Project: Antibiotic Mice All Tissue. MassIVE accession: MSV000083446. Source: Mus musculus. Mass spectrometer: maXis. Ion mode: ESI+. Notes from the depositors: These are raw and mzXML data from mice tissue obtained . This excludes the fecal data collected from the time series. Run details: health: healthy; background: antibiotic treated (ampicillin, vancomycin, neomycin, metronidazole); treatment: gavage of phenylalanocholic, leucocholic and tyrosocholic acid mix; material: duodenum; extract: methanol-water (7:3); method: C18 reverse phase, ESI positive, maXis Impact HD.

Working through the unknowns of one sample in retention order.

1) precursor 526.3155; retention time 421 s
weak, ≤ 25 %: 342.305, 184.074, 95.085 [C7H11+], 185.077, 104.108 [C5H14NO+], 354.301 [C21H40NO3+ (C3H9O6P lost)], 267.268 [C18H35O+], 155.011, 285.280 [C18H37O2+], 111.117 [C8H15+], 109.102 [C8H13+], 98.984 [H4O4P+], 88.039
strong, > 25 %: 341.304 [C21H41O3+ (C3H8NO6P lost)]
Assignment: Tentatively the lipid LPS 18:0 (C24H48NO9P, [M+H]+).

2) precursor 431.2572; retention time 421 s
weak, ≤ 25 %: 95.086 [C7H11+], 147.119, 79.057, 170.031, 428.396, 429.362, 107.060, 153.049, 149.130, 239.261, 270.099
strong, > 25 %: 113.000 [CH6O4P+], 169.027
Assignment: Tentative composition C22H40O6P+. This ion alone may not settle the call.

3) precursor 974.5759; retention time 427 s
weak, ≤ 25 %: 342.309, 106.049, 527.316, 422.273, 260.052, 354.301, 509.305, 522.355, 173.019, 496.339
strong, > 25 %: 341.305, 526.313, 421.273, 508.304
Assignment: Low-mass fragments fit 106.049 C3H8NO3+.

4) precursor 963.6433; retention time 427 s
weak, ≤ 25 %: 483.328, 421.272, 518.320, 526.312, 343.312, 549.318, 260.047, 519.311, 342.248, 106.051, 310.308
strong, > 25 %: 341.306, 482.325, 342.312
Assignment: Tentative composition C46H97N2O14P2+. A better scan would help confirm this.

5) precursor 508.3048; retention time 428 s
weak, ≤ 25 %: 155.008, 337.269, 125.004, 341.306 [C21H41O3+ (C3H6NO5P lost)], 85.100 [C6H13+], 186.964 [C2H4O8P+], 154.983, 322.956, 185.076, 86.098, 135.115, 385.228
strong, > 25 %: 184.074, 104.107 [C5H14NO+]
Assignment: Likely formula C24H46NO8P ([M+H]+, ion C24H47NO8P+). Class: Glycerophospholipids.

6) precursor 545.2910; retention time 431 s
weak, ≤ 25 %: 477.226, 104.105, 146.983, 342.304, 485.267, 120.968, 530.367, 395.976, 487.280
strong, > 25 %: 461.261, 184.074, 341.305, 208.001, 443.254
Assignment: Neutral losses: C2H4O2 to 485.267, C5H8 to 477.226. Low-mass fragments fit 104.105 C5H14NO+. Commonly read as 104.105 (choline), though other structures fit.

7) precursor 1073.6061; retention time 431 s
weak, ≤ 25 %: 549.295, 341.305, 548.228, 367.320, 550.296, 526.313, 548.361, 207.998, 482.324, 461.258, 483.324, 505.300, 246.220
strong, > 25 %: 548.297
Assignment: Tentative composition C48H96N2NaO18P2+. Much of the strong signal is not assigned to this ion.

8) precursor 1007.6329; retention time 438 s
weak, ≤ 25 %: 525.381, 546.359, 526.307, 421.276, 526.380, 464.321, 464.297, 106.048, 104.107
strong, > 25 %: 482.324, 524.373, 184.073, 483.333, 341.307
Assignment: Low-mass fragments fit 106.048 C3H8NO3+, 104.107 C5H14NO+.

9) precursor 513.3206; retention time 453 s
weak, ≤ 25 %: 155.013, 98.980, 184.075, 173.019, 123.117 [C9H15+], 343.315, 95.090, 211.041, 187.170, 267.281, 212.151, 311.260
strong, > 25 %: 341.304 [C21H41O3+ (C3H9O6P lost)], 342.310
Assignment: Likely the lipid LPG 18:0 (C24H49O9P, [M+H]+).

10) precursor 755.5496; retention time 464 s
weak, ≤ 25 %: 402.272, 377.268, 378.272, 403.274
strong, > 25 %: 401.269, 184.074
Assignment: Candidate ion formulas, none certain: C46H75O8+, score 0.16.

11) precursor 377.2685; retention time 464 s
strong, > 25 %: 105.071 [C8H9+], 133.101 [C10H13+], 119.086 [C9H11+], 91.055 [C7H7+], 131.084, 171.117 [C13H15+], 203.179, 185.133 [C14H17+ (C7H21NaO4 lost)], 145.103 [C11H13+], 117.070 [C9H9+], 147.118 [C11H15+], 143.087 [C11H11+], 121.102 [C9H13+], 157.102 [C12H13+]
Assignment: Tentatively the lipid MG 18:2 (C21H38O4, [M+Na]+). This ion alone may not settle the call.

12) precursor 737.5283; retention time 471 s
weak, ≤ 25 %: 122.029, 380.277, 245.228 [C18H29+], 378.205, 264.248, 413.213 [C21H34O6P+], 384.257, 335.174, 377.226
strong, > 25 %: 378.271, 379.275, 377.268, 263.239 [C18H31O+], 411.204 [C20H32N2O5P+]
Assignment: Tentative composition C41H74N2O7P+. A better scan would help confirm this.

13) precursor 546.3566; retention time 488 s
weak, ≤ 25 %: 341.299, 86.092, 342.305, 184.074, 340.290, 107.087 [C8H11+], 178.204, 191.103, 486.284
strong, > 25 %: 487.285, 104.108 [C5H14NO+], 488.286, 146.983, 485.260
Assignment: Tentatively the lipid LPC 18:0 (C26H54NO7P, [M+Na]+).

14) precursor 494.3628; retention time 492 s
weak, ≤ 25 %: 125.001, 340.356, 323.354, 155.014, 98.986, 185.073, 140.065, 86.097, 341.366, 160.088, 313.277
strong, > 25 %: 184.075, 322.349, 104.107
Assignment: Likely formula C25H52NO6P ([M+H]+, ion C25H53NO6P+).

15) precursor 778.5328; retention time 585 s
weak, ≤ 25 %: 462.268, 126.022, 146.979, 480.275 [C22H43NO8P+], 185.076, 337.258, 597.492, 721.493, 355.084, 481.295, 498.289
strong, > 25 %: 184.074
Assignment: Likely formula C44H76NO8P ([M+H]+, ion C44H77NO8P+). Class: Glycerophospholipids.

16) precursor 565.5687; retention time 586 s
weak, ≤ 25 %: 311.308 [C19H39N2O+], 283.278, 327.338 [C20H43N2O+], 300.314, 299.310, 309.321, 252.273, 338.350, 284.303, 284.997
strong, > 25 %: 282.281 [C18H36NO+], 310.313 [C20H40NO+], 281.299, 264.269 [C18H34N+]
Assignment: [M+H]+ of C36H72N2O2; probably N-[2-(hexadecanoylamino)ethyl]octadecanamide, CCCCCCCCCCCCCCCCCC(=O)NCCNC(=O)CCCCCCCCCCCCCCC or a near isomer.
Structure candidates for C36H72N2O2 [M+H]+, most likely first: N-[2-(hexadecanoylamino)ethyl]octadecanamide, CCCCCCCCCCCCCCCCCC(=O)NCCNC(=O)CCCCCCCCCCCCCCC (0.71); something else (0.29)

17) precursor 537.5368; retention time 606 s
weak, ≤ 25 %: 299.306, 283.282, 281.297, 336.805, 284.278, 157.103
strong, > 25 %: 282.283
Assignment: Composition C34H69N2O2+; not identified further. A better scan would help confirm this. Much of the strong signal is not assigned to this ion.

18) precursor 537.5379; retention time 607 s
weak, ≤ 25 %: 283.281, 281.296 [C18H37N2+], 299.308 [C18H39N2O+], 254.248, 363.802, 284.277, 310.313, 282.202, 300.310, 142.050, 331.233, 256.258
strong, > 25 %: 282.281 [C18H36NO+]
Assignment: [M+H]+ of C34H68N2O2; a weak lead is N-[2-(hexadecanoylamino)ethyl]hexadecanamide, CCCCCCCCCCCCCCCC(=O)NCCNC(=O)CCCCCCCCCCCCCCC or something close to it. Class: Fatty Acyls.
Structure candidates for C34H68N2O2 [M+H]+, most likely first: N-[2-(hexadecanoylamino)ethyl]hexadecanamide, CCCCCCCCCCCCCCCC(=O)NCCNC(=O)CCCCCCCCCCCCCCC (0.67); something else (0.33)

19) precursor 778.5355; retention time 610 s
weak, ≤ 25 %: 337.248 [C17H38O4P+], 299.064, 146.982, 356.076, 223.065, 371.097, 357.046, 597.495, 430.090, 359.030
strong, > 25 %: 184.073 [C5H15NO4P+], 355.073, 126.023, 462.268
Assignment: Likely the lipid PC 36:6 (C44H76NO8P, [M+H]+).

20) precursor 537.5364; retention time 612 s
weak, ≤ 25 %: 283.283, 299.309 [C18H39N2O+], 281.295 [C18H37N2+], 300.305
strong, > 25 %: 282.280 [C18H36NO+]
Assignment: [M+H]+ of C34H68N2O2; a weak lead is N-[2-(hexadecanoylamino)ethyl]hexadecanamide, CCCCCCCCCCCCCCCC(=O)NCCNC(=O)CCCCCCCCCCCCCCC or something close to it. Class: Fatty Acyls.
Structure candidates for C34H68N2O2 [M+H]+, most likely first: N-[2-(hexadecanoylamino)ethyl]hexadecanamide, CCCCCCCCCCCCCCCC(=O)NCCNC(=O)CCCCCCCCCCCCCCC (0.68); something else (0.32)

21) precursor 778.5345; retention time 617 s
weak, ≤ 25 %: 146.985 [C4H4O4P+], 223.061 [C11H11O5+], 356.070, 126.025, 360.038, 480.296, 462.265 [C22H41NO7P+], 429.094, 285.009, 597.488, 225.048
strong, > 25 %: 184.074, 355.071, 299.065
Assignment: Likely the lipid PC 36:6 (C44H76NO8P, [M+H]+).

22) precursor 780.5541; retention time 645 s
weak, ≤ 25 %: 721.461, 597.489, 780.566, 325.221, 355.076, 356.080, 359.037, 149.129, 142.947, 144.942, 125.002, 345.241 [C22H33O3+]
strong, > 25 %: 184.072 [C5H15NO4P+], 146.982
Assignment: Likely formula C44H78NO8P ([M+H]+, ion C44H79NO8P+). Class: Glycerophospholipids.

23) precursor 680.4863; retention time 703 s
weak, ≤ 25 %: 608.380 [C37H55NO4P+ (C5H12 lost)], 608.410, 439.204 [C26H32O4P+], 609.423, 664.458, 551.279, 663.397, 497.270
strong, > 25 %: 551.330 [C34H48O4P+ (C8H19N lost)], 495.269 [C30H40O4P+ (C12H27N lost)], 607.394 [C38H56O4P+ (C4H11N lost)], 663.456 [C42H64O4P+ (NH3 lost)], 496.269, 552.334
Assignment: [M+NH4]+ of C42H63O4P, probably Tris(2,4-di-tert-butylphenyl)phosphate, CC(C)(C)c1ccc(OP(=O)(Oc2ccc(C(C)(C)C)cc2C(C)(C)C)Oc2ccc(C(C)(C)C)cc2C(C)(C)C)c(C(C)(C)C)c1. Class: Organic phosphoric acids and derivatives.
Structure candidates for C42H63O4P [M+NH4]+, most likely first: Tris(2,4-di-tert-butylphenyl)phosphate, CC(C)(C)c1ccc(OP(=O)(Oc2ccc(C(C)(C)C)cc2C(C)(C)C)Oc2ccc(C(C)(C)C)cc2C(C)(C)C)c(C(C)(C)C)c1 (0.81); something else (0.19)

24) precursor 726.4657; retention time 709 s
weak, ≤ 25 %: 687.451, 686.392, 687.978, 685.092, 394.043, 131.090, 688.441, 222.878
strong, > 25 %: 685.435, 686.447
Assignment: Candidate ion formulas, none certain: C35H68NO14+, score 0.44.

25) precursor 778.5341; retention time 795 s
weak, ≤ 25 %: 597.490, 721.475 [C41H70O8P+ (C3H7N lost)], 126.021, 86.099, 480.272 [C22H43NO8P+], 462.265 [C22H41NO7P+], 337.251, 598.488, 208.064, 778.542 [precursor], 722.471, 226.960
strong, > 25 %: 184.072 [C5H15NO4P+], 146.981
Assignment: Likely formula C44H76NO8P ([M+H]+, ion C44H77NO8P+). Class: Glycerophospholipids.

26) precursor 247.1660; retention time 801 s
weak, ≤ 25 %: 107.064, 149.096, 165.113 [C8H13N4+ (C4H6N2 lost)], 83.053, 231.891, 172.041, 222.895, 135.968
strong, > 25 %: 124.087 [C6H10N3+ (C6H9N3 lost)], 148.086 [C8H10N3+ (C4H9N3 lost)]
Assignment: Tentative composition C12H19N6+.
